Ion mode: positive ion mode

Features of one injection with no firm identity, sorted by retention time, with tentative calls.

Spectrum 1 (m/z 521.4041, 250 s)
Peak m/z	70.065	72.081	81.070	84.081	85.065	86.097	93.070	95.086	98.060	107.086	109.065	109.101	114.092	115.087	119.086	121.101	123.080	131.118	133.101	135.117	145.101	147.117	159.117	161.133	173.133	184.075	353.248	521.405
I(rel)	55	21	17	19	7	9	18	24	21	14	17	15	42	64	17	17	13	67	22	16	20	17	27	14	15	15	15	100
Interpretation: Low-mass fragments fit 173.133 C13H17+, 161.133 C12H17+, 159.117 C12H15+, 147.117 C11H15+, 145.101 C11H13+, 135.117 C10H15+, 133.101 C10H13+, 121.101 C9H13+, 119.086 C9H11+, 115.087 C5H11N2O+, 114.092 C6H12NO+, 109.101 C8H13+, 109.065 C7H9O+, 107.086 C8H11+, 98.060 C5H8NO+, 95.086 C7H11+, 93.070 C7H9+, 86.097 C5H12N+, 84.081 C5H10N+, 81.070 C6H9+, 72.081 C4H10N+, 70.065 C4H8N+. Commonly read as 84.081 (lysine or pipecolate immonium), 70.065 (proline immonium), though other structures fit. No confident formula. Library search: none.

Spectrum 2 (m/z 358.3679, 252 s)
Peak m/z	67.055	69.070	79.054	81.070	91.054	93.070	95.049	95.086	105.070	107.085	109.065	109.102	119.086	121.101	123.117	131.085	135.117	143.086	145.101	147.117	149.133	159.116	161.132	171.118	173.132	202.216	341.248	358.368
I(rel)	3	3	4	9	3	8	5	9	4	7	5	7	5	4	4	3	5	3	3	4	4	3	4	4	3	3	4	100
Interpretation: Ranked ion formulas (unconfirmed): C22H48NO2+, score 0.75. The first would be C22H47NO2 as [M+H]+. Under C22H48NO2+: assigned ions: 202.216 C12H28NO+, 149.133 C11H17+, 135.117 C10H15+, 123.117 C9H15+, 121.101 C9H13+, 109.102 C8H13+, 107.085 C8H11+, 95.086 C7H11+, 93.070 C7H9+, 81.070 C6H9+, 79.054 C6H7+, 69.070 C5H9+, 67.055 C5H7+. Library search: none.

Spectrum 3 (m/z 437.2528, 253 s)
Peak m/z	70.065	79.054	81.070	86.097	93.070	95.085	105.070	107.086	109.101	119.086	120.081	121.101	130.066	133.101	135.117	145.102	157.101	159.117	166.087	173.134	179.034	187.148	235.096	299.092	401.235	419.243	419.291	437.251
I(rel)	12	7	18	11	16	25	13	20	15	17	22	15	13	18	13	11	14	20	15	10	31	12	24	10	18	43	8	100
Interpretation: Mass differences fit H2O to 419.243. Low-mass fragments fit 159.117 C12H15+, 157.101 C12H13+, 145.102 C11H13+, 135.117 C10H15+, 133.101 C10H13+, 130.066 C9H8N+, 121.101 C9H13+, 120.081 C8H10N+, 119.086 C9H11+, 109.101 C8H13+, 107.086 C8H11+, 105.070 C8H9+, 95.085 C7H11+, 93.070 C7H9+, 86.097 C5H12N+, 81.070 C6H9+, 79.054 C6H7+, 70.065 C4H8N+. Commonly read as 130.066 (indole methylene), 120.081 (phenylalanine immonium), 86.097 (leucine or isoleucine immonium), though other structures fit. No confident formula. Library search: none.

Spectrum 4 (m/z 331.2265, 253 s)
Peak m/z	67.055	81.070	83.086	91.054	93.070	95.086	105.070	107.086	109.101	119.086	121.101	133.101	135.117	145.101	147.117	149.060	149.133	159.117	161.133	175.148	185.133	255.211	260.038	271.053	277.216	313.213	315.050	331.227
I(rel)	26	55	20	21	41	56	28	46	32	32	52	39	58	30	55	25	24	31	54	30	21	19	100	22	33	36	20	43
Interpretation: Ion formula C21H31O3+; adduct and structure open. (p = 0.98).
Peak assignments: 67.055 C5H7+; 81.070 C6H9+; 83.086 C6H11+; 91.054 C7H7+; 93.070 C7H9+; 95.086 C7H11+; 105.070 C8H9+; 107.086 C8H11+; 109.101 C8H13+; 119.086 C9H11+; 121.101 C9H13+; 133.101 C10H13+ loss of C11H18O3; 135.117 C10H15+ loss of C11H16O3; 145.101 C11H13+ loss of C10H18O3; 147.117 C11H15+ loss of C10H16O3; 149.060 C9H9O2+ loss of C12H22O; 149.133 C11H17+ loss of C10H14O3; 159.117 C12H15+ loss of C9H16O3; 161.133 C12H17+ loss of C9H14O3; 175.148 C13H19+ loss of C8H12O3; 185.133 C14H17+ loss of C7H14O3; 255.211 C19H27+ loss of C2H4O3; 277.216 C18H29O2+ loss of C3H2O; 331.227 C21H31O3+ precursor

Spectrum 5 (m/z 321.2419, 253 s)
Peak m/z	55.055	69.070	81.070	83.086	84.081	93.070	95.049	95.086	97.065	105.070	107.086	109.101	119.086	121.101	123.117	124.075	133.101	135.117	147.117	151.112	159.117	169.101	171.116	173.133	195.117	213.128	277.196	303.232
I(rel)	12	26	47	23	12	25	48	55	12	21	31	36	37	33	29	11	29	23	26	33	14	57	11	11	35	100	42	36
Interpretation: Mass differences fit H2O to 303.232. Low-mass fragments fit 173.133 C13H17+, 159.117 C12H15+, 147.117 C11H15+, 135.117 C10H15+, 133.101 C10H13+, 123.117 C9H15+, 121.101 C9H13+, 119.086 C9H11+, 109.101 C8H13+, 107.086 C8H11+, 105.070 C8H9+, 97.065 C6H9O+, 95.086 C7H11+, 93.070 C7H9+, 84.081 C5H10N+, 83.086 C6H11+, 81.070 C6H9+, 69.070 C5H9+, 55.055 C4H7+. No confident formula. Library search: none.

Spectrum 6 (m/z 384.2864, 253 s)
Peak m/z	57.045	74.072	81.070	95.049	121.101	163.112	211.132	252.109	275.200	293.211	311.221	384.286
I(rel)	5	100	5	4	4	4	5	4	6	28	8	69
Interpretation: Ion formula probably C20H38N3O4+. (p = 0.50).
Peak assignments: 57.045 C2H5N2+; 81.070 C6H9+; 95.049 C6H7O+; 121.101 C9H13+; 163.112 C11H15O+; 211.132 C12H19O3+ loss of C8H19N3O; 275.200 C18H27O2+ loss of C2H11N3O2; 293.211 C18H29O3+ loss of C2H9N3O; 311.221 C18H31O4+ loss of C2H7N3; 384.286 C20H38N3O4+ precursor

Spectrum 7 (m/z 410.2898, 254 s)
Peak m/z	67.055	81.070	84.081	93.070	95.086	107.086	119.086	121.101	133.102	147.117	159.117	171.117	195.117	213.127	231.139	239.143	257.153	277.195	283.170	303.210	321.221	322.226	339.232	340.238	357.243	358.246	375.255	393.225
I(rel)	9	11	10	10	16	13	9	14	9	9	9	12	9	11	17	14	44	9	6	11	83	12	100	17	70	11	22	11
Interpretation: Ion C23H40NO5+, likely [M+NH4]+ of C23H36O5; structure open. (p = 0.75).
Candidates for C23H36O5 [M+NH4]+, with the chance of each: 20,22-dihydrodigoxigenin, CC12CCC(O)CC1CCC1C2CC(O)C2(C)C(C3COC(=O)C3)CCC12O: 0.12; CC12CCC(O)CC1CC(=O)C1C2CC(O)C2(C)C(CCCC(=O)O)CCC12: 0.05; CCCC1(C(O)CC=CC2C(O)CC(=O)C2CC=CCCCC(=O)O)CCC1: 0.04; CC(CCC(=O)O)C1CCC2C3C(O)CC4CC(O)CCC4(C)C3CC3OC312: 0.03; other: 0.76
Peak assignments: 67.055 C5H7+; 81.070 C6H9+; 93.070 C7H9+; 95.086 C7H11+; 107.086 C8H11+; 119.086 C9H11+; 121.101 C9H13+; 133.102 C10H13+; 147.117 C11H15+; 159.117 C12H15+; 171.117 C13H15+; 195.117 C15H15+; 213.127 C15H17O+ loss of C8H23NO4; 277.195 C21H25+ loss of C2H15NO5; 321.221 C23H29O+ loss of H11NO4; 339.232 C23H31O2+ loss of H9NO3; 357.243 C23H33O3+ loss of 2 H2O + NH3; 375.255 C23H35O4+ loss of H2O + NH3

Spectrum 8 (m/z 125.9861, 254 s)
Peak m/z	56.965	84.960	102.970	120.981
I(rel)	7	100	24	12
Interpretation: Probably not a sample metabolite as such: calcium adduct ion, CaC3H4NO2+. (p = 0.65)

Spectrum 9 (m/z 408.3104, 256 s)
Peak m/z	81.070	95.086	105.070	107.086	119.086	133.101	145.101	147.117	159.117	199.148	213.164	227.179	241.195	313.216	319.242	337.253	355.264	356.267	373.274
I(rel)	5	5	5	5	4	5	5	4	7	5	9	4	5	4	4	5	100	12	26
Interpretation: Tentatively 7alpha-hydroxy-3-oxo-5beta-cholan-24-oate, CC(CCC(=O)O)C1CCC2C3C(O)CC4CC(=O)CCC4(C)C3CCC12C or a related isomer (C24H38O4, [M+NH4]+). Likely class: Steroids and steroid derivatives. (p = 0.69).
Candidates for C24H38O4 [M+NH4]+, with the chance of each: Apocholic acid, CC(CCC(=O)O)C1CCC2=C3CCC4CC(O)CCC4(C)C3CC(O)C21C: 0.30; 7alpha-hydroxy-3-oxo-5beta-cholan-24-oate, CC(CCC(=O)O)C1CCC2C3C(O)CC4CC(=O)CCC4(C)C3CCC12C: 0.12; other: 0.58
Peak assignments: 81.070 C6H9+; 95.086 C7H11+; 105.070 C8H9+; 107.086 C8H11+; 119.086 C9H11+; 133.101 C10H13+; 145.101 C11H13+; 147.117 C11H15+; 159.117 C12H15+; 199.148 C15H19+; 213.164 C16H21+ loss of C8H21NO4; 313.216 C21H29O2+ loss of C3H13NO2; 319.242 C24H31+ loss of H11NO4; 337.253 C24H33O+ loss of H9NO3; 355.264 C24H35O2+ loss of 2 H2O + NH3; 373.274 C24H37O3+ loss of H2O + NH3

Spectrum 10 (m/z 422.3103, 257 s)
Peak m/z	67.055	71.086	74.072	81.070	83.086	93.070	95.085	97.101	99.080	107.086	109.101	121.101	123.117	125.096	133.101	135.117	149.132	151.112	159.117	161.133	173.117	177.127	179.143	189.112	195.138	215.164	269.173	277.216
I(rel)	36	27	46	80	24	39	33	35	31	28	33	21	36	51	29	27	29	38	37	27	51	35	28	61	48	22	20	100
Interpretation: Probably MG 18:1;O3, C21H40O7, as [M+NH4]+. (p = 0.83).
Peak assignments: 67.055 C5H7+; 71.086 C5H11+; 81.070 C6H9+; 83.086 C6H11+; 93.070 C7H9+; 95.085 C7H11+; 97.101 C7H13+; 99.080 C6H11O+; 107.086 C8H11+; 109.101 C8H13+; 121.101 C9H13+; 123.117 C9H15+; 125.096 C8H13O+; 133.101 C10H13+; 135.117 C10H15+; 149.132 C11H17+; 151.112 C10H15O+; 159.117 C12H15+; 161.133 C12H17+; 173.117 C9H17O3+; 177.127 C12H17O+; 179.143 C12H19O+; 189.112 C9H17O4+; 195.138 C12H19O2+; 215.164 C12H23O3+; 277.216 C18H29O2+ loss of C3H15NO5

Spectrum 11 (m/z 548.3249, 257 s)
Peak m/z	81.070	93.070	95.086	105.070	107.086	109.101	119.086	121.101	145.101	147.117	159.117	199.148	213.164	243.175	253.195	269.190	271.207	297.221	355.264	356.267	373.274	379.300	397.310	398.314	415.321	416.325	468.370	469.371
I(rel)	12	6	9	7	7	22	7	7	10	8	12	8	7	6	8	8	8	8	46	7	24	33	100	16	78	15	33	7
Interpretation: Ion formula probably C27H50NO8S+.

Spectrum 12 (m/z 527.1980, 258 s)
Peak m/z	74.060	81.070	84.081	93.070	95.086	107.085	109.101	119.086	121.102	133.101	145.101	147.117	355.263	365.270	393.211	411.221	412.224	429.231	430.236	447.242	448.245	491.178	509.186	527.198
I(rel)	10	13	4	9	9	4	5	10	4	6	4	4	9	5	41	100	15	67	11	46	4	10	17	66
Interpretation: Mass differences fit 2 H2O to 491.178, SO3 to 447.242. Low-mass fragments fit 133.101 C10H13+, 119.086 C9H11+, 95.086 C7H11+, 93.070 C7H9+, 81.070 C6H9+, 74.060 C3H8NO+. No confident formula. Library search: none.

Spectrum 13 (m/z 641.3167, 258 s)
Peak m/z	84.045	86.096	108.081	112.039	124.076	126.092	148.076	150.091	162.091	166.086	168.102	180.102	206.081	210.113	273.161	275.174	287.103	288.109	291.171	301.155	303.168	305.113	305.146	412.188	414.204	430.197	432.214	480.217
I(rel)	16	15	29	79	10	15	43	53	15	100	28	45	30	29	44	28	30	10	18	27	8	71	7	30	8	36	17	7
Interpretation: Low-mass fragments fit 126.092 C7H12NO+, 112.039 C5H6NO2+, 108.081 C7H10N+, 86.096 C5H12N+, 84.045 C4H6NO+. Commonly read as 86.096 (leucine or isoleucine immonium), 84.045 (glutamate or glutamine fragment), though other structures fit. No confident formula. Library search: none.

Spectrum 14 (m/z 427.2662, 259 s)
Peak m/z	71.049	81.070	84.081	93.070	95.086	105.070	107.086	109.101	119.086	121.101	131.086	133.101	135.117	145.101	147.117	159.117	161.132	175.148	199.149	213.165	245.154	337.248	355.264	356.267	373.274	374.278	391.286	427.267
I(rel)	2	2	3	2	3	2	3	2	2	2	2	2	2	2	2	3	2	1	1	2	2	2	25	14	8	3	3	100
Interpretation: Low-mass fragments fit 161.132 C12H17+, 159.117 C12H15+, 147.117 C11H15+, 145.101 C11H13+, 135.117 C10H15+, 133.101 C10H13+, 131.086 C10H11+, 121.101 C9H13+, 119.086 C9H11+, 109.101 C8H13+, 107.086 C8H11+, 105.070 C8H9+, 95.086 C7H11+, 93.070 C7H9+, 84.081 C5H10N+, 81.070 C6H9+, 71.049 C4H7O+. No confident formula. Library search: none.

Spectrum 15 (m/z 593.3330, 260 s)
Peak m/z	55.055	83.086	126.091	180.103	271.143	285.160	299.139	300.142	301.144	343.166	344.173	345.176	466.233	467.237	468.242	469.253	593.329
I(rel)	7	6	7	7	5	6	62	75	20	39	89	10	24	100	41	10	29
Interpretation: Ion formula C33H45N4O6+; adduct and structure open. Likely class: Tetrapyrroles and derivatives. (p = 0.94).
Peak assignments: 55.055 C4H7+; 83.086 C6H11+; 126.091 C7H12NO+; 180.103 C10H14NO2+; 285.160 C17H21N2O2+; 299.139 C17H19N2O3+; 300.142 C12H20N4O5+•; 343.166 C19H23N2O4+; 344.173 C19H24N2O4+•; 466.233 C26H32N3O5+ loss of C7H13NO; 593.329 C33H45N4O6+ precursor

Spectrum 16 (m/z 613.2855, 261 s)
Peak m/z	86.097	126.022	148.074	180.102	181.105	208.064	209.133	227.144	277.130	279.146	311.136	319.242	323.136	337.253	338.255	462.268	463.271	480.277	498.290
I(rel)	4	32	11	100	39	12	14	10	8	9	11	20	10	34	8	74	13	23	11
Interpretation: Tentatively 3-Sulfocholyltaurine, CC(CCC(=O)NCCS(=O)(=O)O)C1CCC2C3C(O)CC4CC(OS(=O)(=O)O)CCC4(C)C3CC(O)C12C or a related isomer (C26H45NO10S2, [M+NH4]+). Likely class: Steroids and steroid derivatives. (p = 0.51).
Candidates for C26H45NO10S2 [M+NH4]+, with the chance of each: 3-Sulfocholyltaurine, CC(CCC(=O)NCCS(=O)(=O)O)C1CCC2C3C(O)CC4CC(OS(=O)(=O)O)CCC4(C)C3CC(O)C12C: 0.13; CC(CCC(=O)NCCS(=O)(=O)O)C1CCC2C3C(OS(=O)(=O)O)CC4CC(O)CCC4(C)C3CC(O)C12C: 0.06; CC(CCC(=O)NCCS(=O)(=O)O)C1CCC2C3C(OS(=O)(=O)O)C(O)C4CC(O)CCC4(C)C3CCC12C: 0.04; other: 0.77
Peak assignments: 86.097 C5H12N+; 126.022 C2H8NO3S+; 180.102 C10H14NO2+; 208.064 C7H14NO4S+; 209.133 C16H17+; 227.144 C16H19O+; 277.130 C13H25O2S2+; 462.268 C22H40NO9+ loss of C4H9NOS2; 498.290 C23H48NO6S2+ loss of C3HNO4

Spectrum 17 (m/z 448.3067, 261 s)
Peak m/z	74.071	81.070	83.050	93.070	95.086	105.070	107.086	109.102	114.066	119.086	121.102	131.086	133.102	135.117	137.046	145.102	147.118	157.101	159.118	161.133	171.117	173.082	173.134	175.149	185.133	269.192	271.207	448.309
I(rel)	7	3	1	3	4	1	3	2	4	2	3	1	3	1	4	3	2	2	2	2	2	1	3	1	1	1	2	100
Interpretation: Ion formula probably C26H42NO5+. This scan alone may not settle the call. (p = 0.78).
Peak assignments: 81.070 C6H9+; 83.050 C5H7O+; 93.070 C7H9+; 95.086 C7H11+; 105.070 C8H9+; 107.086 C8H11+; 109.102 C8H13+; 119.086 C9H11+; 121.102 C9H13+; 131.086 C10H11+; 133.102 C10H13+; 135.117 C10H15+; 145.102 C11H13+; 147.118 C11H15+; 157.101 C12H13+; 159.118 C12H15+; 161.133 C12H17+; 171.117 C13H15+; 173.134 C13H17+; 175.149 C13H19+; 185.133 C14H17+; 269.192 C19H25O+ loss of C7H17NO4; 271.207 C19H27O+ loss of C7H15NO4; 448.309 C26H42NO5+ precursor

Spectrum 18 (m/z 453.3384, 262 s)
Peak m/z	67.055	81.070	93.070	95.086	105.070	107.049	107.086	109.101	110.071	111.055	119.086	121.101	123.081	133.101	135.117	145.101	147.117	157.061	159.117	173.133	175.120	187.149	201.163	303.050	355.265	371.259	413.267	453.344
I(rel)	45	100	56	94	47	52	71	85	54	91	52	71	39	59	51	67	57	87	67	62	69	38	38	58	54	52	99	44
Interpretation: Ion formula probably C30H45O3+. Likely class: Prenol lipids. (p = 0.86).
Peak assignments: 67.055 C5H7+; 81.070 C6H9+; 93.070 C7H9+; 95.086 C7H11+; 105.070 C8H9+; 107.049 C7H7O+; 107.086 C8H11+; 109.101 C8H13+; 119.086 C9H11+; 121.101 C9H13+; 123.081 C8H11O+; 133.101 C10H13+; 135.117 C10H15+; 145.101 C11H13+; 147.117 C11H15+; 159.117 C12H15+; 173.133 C13H17+; 187.149 C14H19+; 201.163 C15H21+; 355.265 C24H35O2+ loss of C6H10O; 371.259 C24H35O3+ loss of C6H10

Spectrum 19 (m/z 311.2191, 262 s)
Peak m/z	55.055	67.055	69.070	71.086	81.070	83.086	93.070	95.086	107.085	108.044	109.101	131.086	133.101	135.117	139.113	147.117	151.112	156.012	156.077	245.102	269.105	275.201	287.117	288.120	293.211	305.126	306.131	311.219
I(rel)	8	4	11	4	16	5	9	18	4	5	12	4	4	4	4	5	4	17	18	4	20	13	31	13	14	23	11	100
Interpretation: Low-mass fragments fit 109.101 C8H13+, 107.085 C8H11+, 95.086 C7H11+, 93.070 C7H9+, 83.086 C6H11+, 81.070 C6H9+, 71.086 C5H11+, 69.070 C5H9+, 67.055 C5H7+, 55.055 C4H7+. No confident formula. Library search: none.
